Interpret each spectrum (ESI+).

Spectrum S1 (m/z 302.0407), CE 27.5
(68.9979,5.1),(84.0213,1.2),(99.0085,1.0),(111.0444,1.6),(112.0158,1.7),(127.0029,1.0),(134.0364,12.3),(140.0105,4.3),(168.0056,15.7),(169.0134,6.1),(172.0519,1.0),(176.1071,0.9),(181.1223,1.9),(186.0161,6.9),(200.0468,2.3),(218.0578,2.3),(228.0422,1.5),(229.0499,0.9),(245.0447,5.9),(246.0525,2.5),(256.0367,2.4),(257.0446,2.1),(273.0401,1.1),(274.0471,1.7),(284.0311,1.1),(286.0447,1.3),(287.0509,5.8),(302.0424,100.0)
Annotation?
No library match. Formula: undetermined. Precursor loses CO to 274.0471, CH2O2 to 256.0367. Fragments with one fitting formula: 127.0029 C5H3O4+, 111.0444 C6H7O2+, 99.0085 C4H3O3+.

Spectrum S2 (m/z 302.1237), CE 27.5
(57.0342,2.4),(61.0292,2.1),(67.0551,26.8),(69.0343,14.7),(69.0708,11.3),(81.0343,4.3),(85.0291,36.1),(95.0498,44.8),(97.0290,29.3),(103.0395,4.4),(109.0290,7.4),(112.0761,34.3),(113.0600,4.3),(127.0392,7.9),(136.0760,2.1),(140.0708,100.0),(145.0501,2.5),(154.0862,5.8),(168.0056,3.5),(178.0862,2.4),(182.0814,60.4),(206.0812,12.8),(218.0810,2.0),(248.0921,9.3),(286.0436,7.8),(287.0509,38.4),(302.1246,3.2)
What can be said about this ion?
Likely formula C13H19NO7 ([M+H]+, ion C13H20NO7+). Estimated probability 0.85.
Chance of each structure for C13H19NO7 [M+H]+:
CCC1=C(C)C(=O)N(C2OC(CO)C(O)C(O)C2O)C1=O: 0.39
not listed: 0.61
Peaks:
m/z 67.0551 C5H7+
m/z 69.0343 C4H5O+
m/z 69.0708 C5H9+
m/z 81.0343 C5H5O+
m/z 85.0291 C4H5O2+
m/z 95.0498 C6H7O+
m/z 97.0290 C5H5O2+
m/z 103.0395 C4H7O3+
m/z 109.0290 C6H5O2+
m/z 112.0761 C6H10NO+
m/z 113.0600 C6H9O2+
m/z 127.0392 C6H7O3+
m/z 140.0708 C7H10NO2+
m/z 154.0862 C8H12NO2+
m/z 182.0814 C9H12NO3+
m/z 206.0812 C11H12NO3+ (loss of C2H8O4)
m/z 248.0921 C13H14NO4+ (loss of 3 H2O)
m/z 302.1246 C13H20NO7+ precursor

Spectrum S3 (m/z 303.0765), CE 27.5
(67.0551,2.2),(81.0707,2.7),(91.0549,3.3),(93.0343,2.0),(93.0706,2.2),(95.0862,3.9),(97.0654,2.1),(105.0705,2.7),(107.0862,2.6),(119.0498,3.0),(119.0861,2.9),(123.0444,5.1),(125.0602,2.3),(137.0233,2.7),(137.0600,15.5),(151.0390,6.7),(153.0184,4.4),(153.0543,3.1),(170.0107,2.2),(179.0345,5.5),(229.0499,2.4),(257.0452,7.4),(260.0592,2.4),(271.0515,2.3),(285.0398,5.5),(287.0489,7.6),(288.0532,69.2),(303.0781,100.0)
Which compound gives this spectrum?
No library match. Formula candidates: C18H11N2O3+ 0.51; C9H21O7P2+ 0.23. If right, neutral C18H10N2O3, [M+H]+. Fragments with one fitting formula: 123.0444 C7H7O2+, 95.0862 C7H11+.

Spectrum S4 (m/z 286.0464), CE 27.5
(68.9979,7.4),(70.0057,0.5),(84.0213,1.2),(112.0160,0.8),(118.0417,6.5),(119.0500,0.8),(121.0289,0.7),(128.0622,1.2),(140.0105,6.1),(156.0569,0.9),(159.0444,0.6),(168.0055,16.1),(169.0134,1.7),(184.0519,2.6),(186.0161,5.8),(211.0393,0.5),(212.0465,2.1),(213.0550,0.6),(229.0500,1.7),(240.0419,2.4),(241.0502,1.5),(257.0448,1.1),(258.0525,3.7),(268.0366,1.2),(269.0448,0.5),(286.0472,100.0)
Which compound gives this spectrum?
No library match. Formula: undetermined. Precursor loses CO to 258.0525, CH2O2 to 240.0419, C2H2O3 to 212.0465.

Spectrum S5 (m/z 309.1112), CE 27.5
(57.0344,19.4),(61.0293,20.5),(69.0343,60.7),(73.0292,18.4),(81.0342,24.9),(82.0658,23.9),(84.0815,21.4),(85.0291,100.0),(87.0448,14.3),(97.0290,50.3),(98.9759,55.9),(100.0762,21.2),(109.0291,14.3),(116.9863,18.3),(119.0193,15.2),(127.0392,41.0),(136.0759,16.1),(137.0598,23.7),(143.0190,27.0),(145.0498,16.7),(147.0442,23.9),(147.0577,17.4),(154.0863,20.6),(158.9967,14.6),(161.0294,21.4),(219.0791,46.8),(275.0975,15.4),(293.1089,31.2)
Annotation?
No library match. Formula: undetermined. Precursor loses C6H10O5 to 147.0577. Fragments with one fitting formula: 154.0863 C8H12NO2+, 145.0498 C6H9O4+, 136.0759 C8H10NO+, 127.0392 C6H7O3+, 109.0291 C6H5O2+, 100.0762 C5H10NO+, 97.0290 C5H5O2+, 87.0448 C4H7O2+, 85.0291 C4H5O2+, 84.0815 C5H10N+, 82.0658 C5H8N+, 81.0342 C5H5O+. Possible markers: 136.0759 (tyrosine immonium), 84.0815 (lysine or pipecolate immonium).

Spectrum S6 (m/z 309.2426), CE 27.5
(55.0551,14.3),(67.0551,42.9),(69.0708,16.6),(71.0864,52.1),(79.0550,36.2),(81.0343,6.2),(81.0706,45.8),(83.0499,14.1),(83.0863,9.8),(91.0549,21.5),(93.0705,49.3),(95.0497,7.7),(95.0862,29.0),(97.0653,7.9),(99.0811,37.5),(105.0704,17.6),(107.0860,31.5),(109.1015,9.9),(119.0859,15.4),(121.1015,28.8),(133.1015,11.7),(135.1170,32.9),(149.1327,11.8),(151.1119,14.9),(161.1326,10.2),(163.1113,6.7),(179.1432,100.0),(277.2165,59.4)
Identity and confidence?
A weak lead: FA 18:3;O methyl ester, C19H32O3, [M+H]+. Estimated probability 0.65.
Peaks:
m/z 55.0551 C4H7+
m/z 67.0551 C5H7+
m/z 69.0708 C5H9+
m/z 71.0864 C5H11+
m/z 79.0550 C6H7+
m/z 81.0343 C5H5O+
m/z 81.0706 C6H9+
m/z 83.0499 C5H7O+
m/z 83.0863 C6H11+
m/z 91.0549 C7H7+
m/z 93.0705 C7H9+
m/z 95.0497 C6H7O+
m/z 95.0862 C7H11+
m/z 97.0653 C6H9O+
m/z 99.0811 C6H11O+
m/z 105.0704 C8H9+
m/z 107.0860 C8H11+
m/z 109.1015 C8H13+
m/z 119.0859 C9H11+
m/z 121.1015 C9H13+
m/z 133.1015 C10H13+
m/z 135.1170 C10H15+
m/z 149.1327 C11H17+
m/z 151.1119 C10H15O+
m/z 161.1326 C12H17+
m/z 163.1113 C11H15O+
m/z 179.1432 C12H19O+
m/z 277.2165 C18H29O2+ (loss of CH4O)

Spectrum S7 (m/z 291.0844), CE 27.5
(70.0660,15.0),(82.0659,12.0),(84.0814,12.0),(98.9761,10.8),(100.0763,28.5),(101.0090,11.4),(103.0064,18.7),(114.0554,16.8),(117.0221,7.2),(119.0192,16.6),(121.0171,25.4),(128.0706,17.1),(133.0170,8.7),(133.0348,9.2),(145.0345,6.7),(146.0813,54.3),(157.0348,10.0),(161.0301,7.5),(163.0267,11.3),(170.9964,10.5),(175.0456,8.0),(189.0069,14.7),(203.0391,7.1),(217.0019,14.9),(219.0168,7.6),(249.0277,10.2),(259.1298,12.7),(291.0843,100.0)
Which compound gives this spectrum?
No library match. Formula: undetermined. Fragments with one fitting formula: 146.0813 C6H12NO3+, 128.0706 C6H10NO2+, 114.0554 C5H8NO2+, 100.0763 C5H10NO+, 84.0814 C5H10N+, 82.0659 C5H8N+. Possible markers: 84.0814 (lysine or pipecolate immonium).

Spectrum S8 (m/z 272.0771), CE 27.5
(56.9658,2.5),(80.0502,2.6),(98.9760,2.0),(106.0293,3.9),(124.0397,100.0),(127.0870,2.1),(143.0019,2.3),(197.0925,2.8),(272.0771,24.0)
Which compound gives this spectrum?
Likely formula C11H13NO7 ([M+H]+, ion C11H14NO7+). Estimated probability 0.74.
Peaks:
m/z 124.0397 C6H6NO2+
m/z 272.0771 C11H14NO7+ precursor

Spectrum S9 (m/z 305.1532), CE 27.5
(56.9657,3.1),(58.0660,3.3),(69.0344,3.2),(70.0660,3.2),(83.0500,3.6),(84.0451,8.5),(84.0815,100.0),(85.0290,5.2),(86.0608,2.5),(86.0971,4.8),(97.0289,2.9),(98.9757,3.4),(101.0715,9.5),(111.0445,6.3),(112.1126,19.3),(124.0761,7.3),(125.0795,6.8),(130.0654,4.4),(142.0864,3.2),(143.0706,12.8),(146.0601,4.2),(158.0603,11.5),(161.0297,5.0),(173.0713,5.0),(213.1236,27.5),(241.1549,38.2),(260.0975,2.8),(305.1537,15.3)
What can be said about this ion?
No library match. Formula candidates: C13H25N2O4S+ 0.50. Fragments with one fitting formula: 143.0706 C7H11O3+, 124.0761 C7H10NO+, 112.1126 C7H14N+, 111.0445 C6H7O2+, 101.0715 C4H9N2O+, 85.0290 C4H5O2+, 84.0815 C5H10N+, 84.0451 C4H6NO+. Possible markers: 84.0815 (lysine or pipecolate immonium).

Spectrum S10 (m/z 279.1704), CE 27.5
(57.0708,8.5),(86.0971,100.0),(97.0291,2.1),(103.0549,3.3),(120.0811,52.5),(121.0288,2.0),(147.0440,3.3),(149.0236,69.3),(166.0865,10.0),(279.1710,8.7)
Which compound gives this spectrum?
[M+H]+ of C15H22N2O3; a weak lead is H-Ile-Phe, CCC(C)C(N)C(=O)NC(Cc1ccccc1)C(=O)O or something close to it. Likely class: Carboxylic acids and derivatives. Estimated probability 0.63.
Chance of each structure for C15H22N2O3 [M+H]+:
H-Leu-Phe-OH, CC(C)CC(N)C(=O)NC(Cc1ccccc1)C(=O)O: 0.12
H-Phe-Leu-OH, CC(C)CC(NC(=O)C(N)Cc1ccccc1)C(=O)O: 0.06
H-Ile-Phe, CCC(C)C(N)C(=O)NC(Cc1ccccc1)C(=O)O: 0.05
Phenylalanylisoleucine, CCC(C)C(NC(=O)C(N)Cc1ccccc1)C(=O)O: 0.03
not listed: 0.74
Peaks:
m/z 57.0708 C4H9+
m/z 86.0971 C5H12N+
m/z 120.0811 C8H10N+
m/z 149.0236 C8H5O3+
m/z 166.0865 C9H12NO2+
m/z 279.1710 C15H23N2O3+ precursor

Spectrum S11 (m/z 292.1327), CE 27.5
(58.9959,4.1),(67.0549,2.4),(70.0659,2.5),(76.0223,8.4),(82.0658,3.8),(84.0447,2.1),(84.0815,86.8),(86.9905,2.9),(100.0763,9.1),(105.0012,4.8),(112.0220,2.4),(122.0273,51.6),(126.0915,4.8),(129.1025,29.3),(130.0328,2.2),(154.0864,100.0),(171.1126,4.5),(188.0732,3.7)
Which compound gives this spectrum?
Ion formula probably C11H22N3O4S+. Likely class: Carboxylic acids and derivatives. Estimated probability 0.65.
Peaks:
m/z 58.9959 C2H3S+
m/z 76.0223 C2H6NS+
m/z 84.0815 C5H10N+
m/z 100.0763 C5H10NO+
m/z 105.0012 C3H5O2S+
m/z 122.0273 C3H8NO2S+
m/z 126.0915 C7H12NO+
m/z 129.1025 C6H13N2O+
m/z 154.0864 C8H12NO2+
m/z 171.1126 C8H15N2O2+

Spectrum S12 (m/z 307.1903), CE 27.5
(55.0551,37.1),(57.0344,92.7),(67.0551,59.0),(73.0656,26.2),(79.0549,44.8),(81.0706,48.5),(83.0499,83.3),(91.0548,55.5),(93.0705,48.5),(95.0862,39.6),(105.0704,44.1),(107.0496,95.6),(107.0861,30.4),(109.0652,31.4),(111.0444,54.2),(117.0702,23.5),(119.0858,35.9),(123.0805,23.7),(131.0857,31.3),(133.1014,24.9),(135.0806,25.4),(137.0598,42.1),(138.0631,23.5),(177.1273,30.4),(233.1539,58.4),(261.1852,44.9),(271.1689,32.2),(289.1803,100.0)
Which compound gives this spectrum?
A weak lead: FA 18:5;O2, C18H26O4, [M+H]+. Estimated probability 0.51.
Peaks:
m/z 55.0551 C4H7+
m/z 57.0344 C3H5O+
m/z 67.0551 C5H7+
m/z 73.0656 C4H9O+
m/z 79.0549 C6H7+
m/z 81.0706 C6H9+
m/z 83.0499 C5H7O+
m/z 91.0548 C7H7+
m/z 93.0705 C7H9+
m/z 95.0862 C7H11+
m/z 105.0704 C8H9+
m/z 107.0496 C7H7O+
m/z 107.0861 C8H11+
m/z 109.0652 C7H9O+
m/z 111.0444 C6H7O2+
m/z 117.0702 C9H9+
m/z 119.0858 C9H11+
m/z 123.0805 C8H11O+
m/z 131.0857 C10H11+
m/z 133.1014 C10H13+
m/z 135.0806 C9H11O+
m/z 137.0598 C8H9O2+
m/z 177.1273 C12H17O+
m/z 233.1539 C15H21O2+ (loss of C3H6O2)
m/z 261.1852 C17H25O2+ (loss of CH2O2)
m/z 271.1689 C18H23O2+ (loss of 2 H2O)
m/z 289.1803 C18H25O3+ (loss of H2O)

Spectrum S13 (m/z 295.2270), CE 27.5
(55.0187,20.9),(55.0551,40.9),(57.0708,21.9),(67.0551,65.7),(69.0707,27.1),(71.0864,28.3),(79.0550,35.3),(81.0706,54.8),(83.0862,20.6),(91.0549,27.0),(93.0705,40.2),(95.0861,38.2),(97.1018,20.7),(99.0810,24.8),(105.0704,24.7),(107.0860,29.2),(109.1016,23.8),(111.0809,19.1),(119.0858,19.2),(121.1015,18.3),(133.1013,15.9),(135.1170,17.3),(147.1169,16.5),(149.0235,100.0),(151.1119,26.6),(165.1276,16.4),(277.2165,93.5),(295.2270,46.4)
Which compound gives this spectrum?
Ion formula C18H31O3+; adduct and structure open. Estimated probability 1.00.
Peaks:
m/z 55.0187 C3H3O+
m/z 55.0551 C4H7+
m/z 57.0708 C4H9+
m/z 67.0551 C5H7+
m/z 69.0707 C5H9+
m/z 71.0864 C5H11+
m/z 79.0550 C6H7+
m/z 81.0706 C6H9+
m/z 83.0862 C6H11+
m/z 91.0549 C7H7+
m/z 93.0705 C7H9+
m/z 95.0861 C7H11+
m/z 97.1018 C7H13+
m/z 99.0810 C6H11O+
m/z 105.0704 C8H9+
m/z 107.0860 C8H11+
m/z 109.1016 C8H13+
m/z 111.0809 C7H11O+
m/z 119.0858 C9H11+
m/z 121.1015 C9H13+
m/z 133.1013 C10H13+
m/z 135.1170 C10H15+
m/z 147.1169 C11H15+
m/z 151.1119 C10H15O+
m/z 165.1276 C11H17O+
m/z 277.2165 C18H29O2+ (loss of H2O)
m/z 295.2270 C18H31O3+ precursor

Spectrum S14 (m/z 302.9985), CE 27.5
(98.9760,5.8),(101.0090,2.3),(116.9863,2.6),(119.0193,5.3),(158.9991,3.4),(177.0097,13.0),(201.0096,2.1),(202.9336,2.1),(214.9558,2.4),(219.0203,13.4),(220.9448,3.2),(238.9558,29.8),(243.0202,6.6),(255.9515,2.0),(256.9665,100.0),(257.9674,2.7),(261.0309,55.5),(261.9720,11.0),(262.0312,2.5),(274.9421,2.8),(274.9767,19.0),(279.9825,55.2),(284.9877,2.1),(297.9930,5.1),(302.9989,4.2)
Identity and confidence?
Reads as metal adduct ion. Estimated probability 0.56.

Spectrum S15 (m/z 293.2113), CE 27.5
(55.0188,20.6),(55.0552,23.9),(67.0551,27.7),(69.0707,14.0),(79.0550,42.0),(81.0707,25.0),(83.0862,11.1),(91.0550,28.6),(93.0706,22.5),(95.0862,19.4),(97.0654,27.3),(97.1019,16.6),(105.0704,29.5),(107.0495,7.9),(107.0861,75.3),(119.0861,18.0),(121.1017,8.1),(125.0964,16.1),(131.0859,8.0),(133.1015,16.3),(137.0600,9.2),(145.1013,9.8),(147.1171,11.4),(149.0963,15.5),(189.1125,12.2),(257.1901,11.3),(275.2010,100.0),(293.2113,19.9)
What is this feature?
A weak lead: FA 18:4;O, C18H28O3, [M+H]+. Estimated probability 0.66.
Peaks:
m/z 55.0188 C3H3O+
m/z 55.0552 C4H7+
m/z 67.0551 C5H7+
m/z 69.0707 C5H9+
m/z 79.0550 C6H7+
m/z 81.0707 C6H9+
m/z 83.0862 C6H11+
m/z 91.0550 C7H7+
m/z 93.0706 C7H9+
m/z 95.0862 C7H11+
m/z 97.0654 C6H9O+
m/z 97.1019 C7H13+
m/z 105.0704 C8H9+
m/z 107.0495 C7H7O+
m/z 107.0861 C8H11+
m/z 119.0861 C9H11+
m/z 121.1017 C9H13+
m/z 125.0964 C8H13O+
m/z 131.0859 C10H11+
m/z 133.1015 C10H13+
m/z 137.0600 C8H9O2+
m/z 145.1013 C11H13+
m/z 147.1171 C11H15+
m/z 149.0963 C10H13O+
m/z 257.1901 C18H25O+ (loss of 2 H2O)
m/z 275.2010 C18H27O2+ (loss of H2O)
m/z 293.2113 C18H29O3+ precursor

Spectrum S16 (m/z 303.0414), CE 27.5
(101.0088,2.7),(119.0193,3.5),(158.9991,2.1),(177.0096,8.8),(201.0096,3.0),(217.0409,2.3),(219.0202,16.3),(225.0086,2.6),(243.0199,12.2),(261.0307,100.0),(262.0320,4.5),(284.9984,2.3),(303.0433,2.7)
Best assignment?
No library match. Formula candidates: C12H12N2NaO4S+ 0.29. Precursor loses C2H2O to 261.0307, C2H4O2 to 243.0199.

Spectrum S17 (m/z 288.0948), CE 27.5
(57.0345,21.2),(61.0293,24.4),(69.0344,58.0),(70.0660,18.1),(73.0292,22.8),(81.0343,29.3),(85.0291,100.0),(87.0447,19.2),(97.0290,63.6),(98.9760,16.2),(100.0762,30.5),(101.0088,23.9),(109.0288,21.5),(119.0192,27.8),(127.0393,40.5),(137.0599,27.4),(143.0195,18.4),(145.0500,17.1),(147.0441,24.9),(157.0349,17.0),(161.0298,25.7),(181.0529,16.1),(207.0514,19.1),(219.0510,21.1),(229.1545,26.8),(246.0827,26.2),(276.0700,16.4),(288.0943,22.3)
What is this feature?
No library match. Formula: undetermined. Fragments with one fitting formula: 145.0500 C6H9O4+, 127.0393 C6H7O3+, 109.0288 C6H5O2+, 100.0762 C5H10NO+, 97.0290 C5H5O2+, 87.0447 C4H7O2+, 85.0291 C4H5O2+, 81.0343 C5H5O+.

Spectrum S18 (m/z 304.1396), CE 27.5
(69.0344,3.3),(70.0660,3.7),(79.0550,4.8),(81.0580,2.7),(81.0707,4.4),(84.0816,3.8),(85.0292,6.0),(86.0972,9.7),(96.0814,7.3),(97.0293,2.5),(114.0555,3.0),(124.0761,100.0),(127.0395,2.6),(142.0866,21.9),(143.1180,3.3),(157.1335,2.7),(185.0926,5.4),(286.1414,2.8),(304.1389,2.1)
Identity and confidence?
Likely formula C13H21NO7 ([M+H]+, ion C13H22NO7+). Estimated probability 0.75.
Peaks:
m/z 79.0550 C6H7+
m/z 81.0707 C6H9+
m/z 85.0292 C4H5O2+
m/z 86.0972 C5H12N+
m/z 96.0814 C6H10N+
m/z 124.0761 C7H10NO+
m/z 142.0866 C7H12NO2+
m/z 304.1389 C13H22NO7+ precursor

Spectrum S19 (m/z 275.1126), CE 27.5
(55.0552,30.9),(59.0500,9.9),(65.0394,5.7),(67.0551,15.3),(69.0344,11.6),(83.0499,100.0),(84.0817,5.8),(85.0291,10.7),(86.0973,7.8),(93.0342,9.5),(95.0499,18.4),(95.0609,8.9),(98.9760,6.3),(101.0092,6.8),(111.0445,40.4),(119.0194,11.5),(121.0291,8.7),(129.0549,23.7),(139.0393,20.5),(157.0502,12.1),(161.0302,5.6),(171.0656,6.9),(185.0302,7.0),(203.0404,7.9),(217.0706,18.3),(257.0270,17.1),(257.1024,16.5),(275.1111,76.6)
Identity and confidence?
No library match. Formula: undetermined. Precursor loses H2O to 257.1024, C6H10O4 to 129.0549, C6H12O6 to 95.0499. Fragments with one fitting formula: 171.0656 C8H11O4+, 139.0393 C7H7O3+, 129.0549 C6H9O3+, 111.0445 C6H7O2+, 95.0609 C5H7N2+, 95.0499 C6H7O+, 93.0342 C6H5O+, 85.0291 C4H5O2+, 83.0499 C5H7O+.
